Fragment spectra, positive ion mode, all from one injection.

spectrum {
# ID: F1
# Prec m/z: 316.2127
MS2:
102.0910 [37] [C5H12NO+]  105.0331 [12] [C7H5O+]  123.1153 [6]  149.0593 [100] [C9H9O2+]  150.0627 [11]  316.2135 [39] [precursor]
}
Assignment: Best ion formula, uncertain: C16H30NO5+. This scan alone may not settle the call. Estimated probability 0.82. Retention time: 2.7 min.
Structure candidates, most likely first: COC(=O)CCC(=O)OCCN1C(C)(C)CC(O)CC1(C)C as [M+H]+ (28%) | CCCCCC(=O)CCC1C(O)CC(=O)C1CCC(=O)O as [M+NH4]+ (4%) | C=C(CC(=O)OC)OOCCN1C(C)(C)CC(O)CC1(C)C as [M+H]+ (3%) | not listed (65%)

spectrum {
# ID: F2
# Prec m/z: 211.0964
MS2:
84.9561 [13]  91.0574 [8]  100.0470 [8]  105.0335 [80] [C7H5O+ benzoyl]  106.0372 [27]  113.9696 [9]  128.9929 [8]  143.9974 [8]  149.0592 [100] [C9H9O2+ (*CCOC(=O)c1ccccc1)]  150.0623 [14]
150.0930 [8]  164.9498 [8]  165.1147 [8]  181.0406 [7]
}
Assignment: [M+H]+ of C11H14O4, probably 2-(2-Hydroxyethoxy)ethyl benzoate, O=C(OCCOCCO)c1ccccc1. Class: Benzene and substituted derivatives. This scan alone may not settle the call. Estimated probability 0.76. Retention time: 2.8 min.
Structure candidates for C11H14O4 [M+H]+, most likely first: 2-(2-Hydroxyethoxy)ethyl benzoate, O=C(OCCOCCO)c1ccccc1 (76%) | not listed (24%)

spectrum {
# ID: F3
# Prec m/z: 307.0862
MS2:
93.0316 [5] [C4H3N3+•]  95.0589 [3]  120.0439 [6] [C7H6NO+]  123.0792 [6] [C6H9N3+•]  124.0855 [17]  125.0698 [2]  136.0383 [2]  148.0483 [6]  184.0055 [9]  186.0321 [3] [C6H8N3O2S+]
204.0444 [14] [C6H10N3O3S+]  213.1156 [2]  241.1084 [5] [C13H13N4O+ (loss of H2O2S)]  307.0864 [100] [precursor]
}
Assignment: The ion is C13H15N4O3S+. Class: Benzene and substituted derivatives. Estimated probability 1.00. Retention time: 2.8 min.

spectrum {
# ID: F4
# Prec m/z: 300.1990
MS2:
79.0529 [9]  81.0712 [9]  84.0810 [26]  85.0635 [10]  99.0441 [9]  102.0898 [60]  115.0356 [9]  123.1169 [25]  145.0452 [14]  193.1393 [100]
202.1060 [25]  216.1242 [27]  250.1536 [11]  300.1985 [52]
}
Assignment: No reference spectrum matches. No confident formula. By mass alone: 123.1169 C9H15+, 84.0810 C5H10N+, 81.0712 C6H9+. Possible markers: 84.0810 (lysine or pipecolate immonium). Retention time: 2.8 min.

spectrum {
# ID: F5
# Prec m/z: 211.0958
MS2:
84.0884 [11]  89.0567 [11]  96.0557 [9]  105.0338 [96] [C7H5O+]  116.9706 [8]  119.0648 [9]  125.9897 [9]  141.1021 [9]  149.0592 [100] [C9H9O2+ (loss of C2H6O2)]  150.0605 [13]
159.1244 [8]  160.9870 [10]  164.9937 [12]  189.0415 [8]
}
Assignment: Tentatively 2-(2-Hydroxyethoxy)ethyl benzoate, O=C(OCCOCCO)c1ccccc1 (C11H14O4, [M+H]+). Class: Benzene and substituted derivatives. This scan alone may not settle the call. Estimated probability 0.69. Retention time: 2.8 min.
Structure candidates for C11H14O4 [M+H]+, most likely first: 2-(2-Hydroxyethoxy)ethyl benzoate, O=C(OCCOCCO)c1ccccc1 (69%) | not listed (31%)

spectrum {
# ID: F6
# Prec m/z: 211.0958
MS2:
94.0625 [9]  97.0640 [9] [C6H9O+]  101.0580 [8]  105.0339 [70] [C7H5O+ benzoyl]  120.0431 [9]  125.9828 [8]  138.9294 [10]  149.0204 [12]  149.0610 [100] [C9H9O2+ (*CCOC(=O)c1ccccc1)]  150.0625 [8]
167.0769 [9]  168.0607 [11]  169.0202 [9]  185.0480 [9]
}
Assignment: [M+H]+ of C11H14O4, probably 2-(2-Hydroxyethoxy)ethyl benzoate, O=C(OCCOCCO)c1ccccc1. Class: Benzene and substituted derivatives. This scan alone may not settle the call. Estimated probability 0.70. Retention time: 2.8 min.
Structure candidates for C11H14O4 [M+H]+, most likely first: 2-(2-Hydroxyethoxy)ethyl benzoate, O=C(OCCOCCO)c1ccccc1 (70%) | not listed (30%)

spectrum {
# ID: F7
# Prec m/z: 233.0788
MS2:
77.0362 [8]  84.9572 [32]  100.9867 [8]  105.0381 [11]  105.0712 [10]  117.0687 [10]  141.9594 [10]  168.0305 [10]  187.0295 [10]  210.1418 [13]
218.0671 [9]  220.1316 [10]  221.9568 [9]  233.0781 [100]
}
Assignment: Best ion formula, uncertain: C11H14NaO4+. This scan alone may not settle the call. Retention time: 2.7 min.

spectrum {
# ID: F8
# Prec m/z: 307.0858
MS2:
93.0343 [3] [C6H5O+]  108.0461 [3]  109.1052 [2]  120.0444 [7] [C7H6NO+]  123.0763 [7]  124.0854 [17]  125.0927 [4]  148.0544 [3] [C4H10N3OS+]  184.0072 [13] [C7H6NO3S+]  186.0331 [5] [C6H8N3O2S+]
200.1446 [3]  204.0439 [21] [C6H10N3O3S+]  241.1089 [5] [C13H13N4O+ (loss of H2O2S)]  307.0865 [100] [precursor]
}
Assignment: Tentatively Cc1cc(C)nc(NS(=O)(=O)c2ccc(NC=O)cc2)n1 (C13H14N4O3S, [M+H]+). Class: Benzene and substituted derivatives. Estimated probability 0.68. Retention time: 2.8 min.
Structure candidates for C13H14N4O3S [M+H]+, most likely first: Cc1cc(C)nc(NS(=O)(=O)c2ccc(NC=O)cc2)n1 (68%) | not listed (32%)

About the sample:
MS platform: maXis
Run type: blank
Title: CMI - UVA Fecal Metabolomics 10.11.2018
